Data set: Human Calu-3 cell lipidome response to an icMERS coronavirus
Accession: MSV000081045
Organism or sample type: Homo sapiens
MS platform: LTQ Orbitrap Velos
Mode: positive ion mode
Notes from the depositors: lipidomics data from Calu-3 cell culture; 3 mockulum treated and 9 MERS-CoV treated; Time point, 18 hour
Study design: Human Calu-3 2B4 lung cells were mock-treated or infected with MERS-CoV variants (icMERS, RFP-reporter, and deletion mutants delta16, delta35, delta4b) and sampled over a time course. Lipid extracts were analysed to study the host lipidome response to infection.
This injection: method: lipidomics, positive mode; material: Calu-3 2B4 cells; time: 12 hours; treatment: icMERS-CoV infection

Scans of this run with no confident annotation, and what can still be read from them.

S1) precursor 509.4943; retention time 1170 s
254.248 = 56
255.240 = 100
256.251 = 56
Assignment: Best ion formula, uncertain: C32H63N2O2+. What was isolated is the M+2 isotope of that ion.

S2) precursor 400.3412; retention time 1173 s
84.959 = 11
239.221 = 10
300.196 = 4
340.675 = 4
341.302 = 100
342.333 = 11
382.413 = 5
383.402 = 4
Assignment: Best ion formula, uncertain: C23H46NO4+.

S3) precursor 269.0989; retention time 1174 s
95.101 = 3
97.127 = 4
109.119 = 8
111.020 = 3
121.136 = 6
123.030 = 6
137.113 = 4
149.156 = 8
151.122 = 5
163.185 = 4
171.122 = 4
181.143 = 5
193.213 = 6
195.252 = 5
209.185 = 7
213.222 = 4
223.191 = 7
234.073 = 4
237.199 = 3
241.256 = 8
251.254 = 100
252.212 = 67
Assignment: Best ion formula, uncertain: C17H17OS+. This scan alone may not settle the call.

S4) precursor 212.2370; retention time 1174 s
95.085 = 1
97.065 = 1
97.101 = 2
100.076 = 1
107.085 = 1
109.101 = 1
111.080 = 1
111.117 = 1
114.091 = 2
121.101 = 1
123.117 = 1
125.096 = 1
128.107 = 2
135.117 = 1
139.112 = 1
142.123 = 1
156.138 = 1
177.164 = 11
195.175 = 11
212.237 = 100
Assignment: Small ions: 111.117 C8H15+, 97.101 C7H13+. No formula scored well. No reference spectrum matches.

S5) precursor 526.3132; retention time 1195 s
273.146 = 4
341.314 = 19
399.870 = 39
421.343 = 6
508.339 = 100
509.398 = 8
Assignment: Best ion formula, uncertain: C24H49NO9P+. This scan alone may not settle the call. Some main peaks are unassigned, so the spectrum may be mixed.

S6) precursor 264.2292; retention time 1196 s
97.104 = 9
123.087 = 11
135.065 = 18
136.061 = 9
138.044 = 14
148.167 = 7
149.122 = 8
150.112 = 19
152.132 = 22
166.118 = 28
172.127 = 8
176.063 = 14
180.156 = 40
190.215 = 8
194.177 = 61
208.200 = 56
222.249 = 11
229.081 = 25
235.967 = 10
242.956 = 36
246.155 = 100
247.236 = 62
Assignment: Best ion formula, uncertain: C15H31NNaO+. Another ion of the same compound would help confirm this.

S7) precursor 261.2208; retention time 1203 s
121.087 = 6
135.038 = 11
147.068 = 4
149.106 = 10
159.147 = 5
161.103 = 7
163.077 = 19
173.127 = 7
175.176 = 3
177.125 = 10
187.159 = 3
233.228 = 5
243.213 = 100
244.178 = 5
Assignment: Composition C18H29O+; not identified further. This scan alone may not settle the call.

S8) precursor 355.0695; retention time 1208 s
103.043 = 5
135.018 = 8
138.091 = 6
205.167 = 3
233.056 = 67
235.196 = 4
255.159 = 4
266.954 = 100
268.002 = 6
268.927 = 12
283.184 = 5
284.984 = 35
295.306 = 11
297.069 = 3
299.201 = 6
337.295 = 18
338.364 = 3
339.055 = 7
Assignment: Likely siloxane background ion. This scan alone may not settle the call.

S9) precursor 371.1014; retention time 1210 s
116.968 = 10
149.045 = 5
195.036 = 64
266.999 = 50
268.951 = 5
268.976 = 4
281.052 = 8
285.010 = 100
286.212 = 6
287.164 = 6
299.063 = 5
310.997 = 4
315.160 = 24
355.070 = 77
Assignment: Likely siloxane background ion.

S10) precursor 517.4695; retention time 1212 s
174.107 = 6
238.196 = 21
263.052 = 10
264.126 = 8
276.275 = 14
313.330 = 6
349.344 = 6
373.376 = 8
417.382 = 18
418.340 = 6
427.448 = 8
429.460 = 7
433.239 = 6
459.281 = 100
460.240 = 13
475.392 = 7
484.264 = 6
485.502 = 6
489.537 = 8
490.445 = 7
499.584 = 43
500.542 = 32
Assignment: Best ion formula, uncertain: C31H62N2NaO2+. Another ion of the same compound would help confirm this.

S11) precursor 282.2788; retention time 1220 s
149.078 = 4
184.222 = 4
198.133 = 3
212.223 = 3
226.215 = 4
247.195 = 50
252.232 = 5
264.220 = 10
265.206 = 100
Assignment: Best ion formula, uncertain: C18H36NO+. Some main peaks are unassigned, so the spectrum may be mixed.

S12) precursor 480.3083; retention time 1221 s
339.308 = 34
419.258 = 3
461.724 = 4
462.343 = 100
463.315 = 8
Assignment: Composition C23H47NO7P+; not identified further. This scan alone may not settle the call. Some main peaks are unassigned, so the spectrum may be mixed.

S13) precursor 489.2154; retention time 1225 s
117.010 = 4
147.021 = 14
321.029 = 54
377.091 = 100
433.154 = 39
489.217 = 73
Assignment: Precursor loses C4H8 to 433.154. Tentative formulas, best first: C23H39O7P2+ 0.21. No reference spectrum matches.

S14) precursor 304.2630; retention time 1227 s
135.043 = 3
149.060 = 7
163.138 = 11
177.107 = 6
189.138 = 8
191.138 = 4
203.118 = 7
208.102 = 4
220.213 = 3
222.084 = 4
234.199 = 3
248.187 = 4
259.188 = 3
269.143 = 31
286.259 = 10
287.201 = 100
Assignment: Composition C20H34NO+; not identified further. This scan alone may not settle the call. Some main peaks are unassigned, so the spectrum may be mixed.

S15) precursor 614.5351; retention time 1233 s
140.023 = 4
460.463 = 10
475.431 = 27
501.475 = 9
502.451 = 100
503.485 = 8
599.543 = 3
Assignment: Likely inorganic or metal-containing ion. This scan alone may not settle the call.

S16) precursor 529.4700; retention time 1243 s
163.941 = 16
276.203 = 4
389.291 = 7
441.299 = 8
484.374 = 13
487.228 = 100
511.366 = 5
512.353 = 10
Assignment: Best ion formula, uncertain: C32H62N2NaO2+. Another ion of the same compound would help confirm this. Some main peaks are unassigned, so the spectrum may be mixed.

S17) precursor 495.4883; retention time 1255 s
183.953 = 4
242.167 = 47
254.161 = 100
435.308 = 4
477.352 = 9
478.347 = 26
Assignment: Best ion formula, uncertain: C31H63N2O2+. This scan alone may not settle the call. Some main peaks are unassigned, so the spectrum may be mixed.

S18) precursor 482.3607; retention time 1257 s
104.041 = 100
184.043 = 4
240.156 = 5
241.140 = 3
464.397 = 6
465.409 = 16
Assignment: Composition C24H53NO6P+; not identified further. This scan alone may not settle the call.

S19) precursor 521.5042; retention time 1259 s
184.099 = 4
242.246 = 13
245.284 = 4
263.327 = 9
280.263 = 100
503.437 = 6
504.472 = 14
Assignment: Tentative formulas, best first: C33H65N2O2+ 0.27. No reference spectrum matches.

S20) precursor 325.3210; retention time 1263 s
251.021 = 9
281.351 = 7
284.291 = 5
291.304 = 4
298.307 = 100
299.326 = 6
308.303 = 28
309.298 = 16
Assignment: Best ion formula, uncertain: C20H41N2O+. This scan alone may not settle the call. Some main peaks are unassigned, so the spectrum may be mixed.

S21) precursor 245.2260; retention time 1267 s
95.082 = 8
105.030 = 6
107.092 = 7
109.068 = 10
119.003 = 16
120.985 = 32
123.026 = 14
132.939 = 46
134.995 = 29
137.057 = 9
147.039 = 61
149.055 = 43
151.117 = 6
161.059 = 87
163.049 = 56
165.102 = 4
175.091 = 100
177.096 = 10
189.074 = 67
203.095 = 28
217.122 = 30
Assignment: Best ion formula, uncertain: C18H29+. Another ion of the same compound would help confirm this. Some main peaks are unassigned, so the spectrum may be mixed.

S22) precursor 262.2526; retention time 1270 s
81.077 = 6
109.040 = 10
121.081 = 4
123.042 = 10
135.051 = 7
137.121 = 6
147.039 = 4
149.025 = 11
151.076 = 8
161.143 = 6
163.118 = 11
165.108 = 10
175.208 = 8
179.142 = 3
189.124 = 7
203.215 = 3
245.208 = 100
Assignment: Best ion formula, uncertain: C18H32N+. Some main peaks are unassigned, so the spectrum may be mixed.
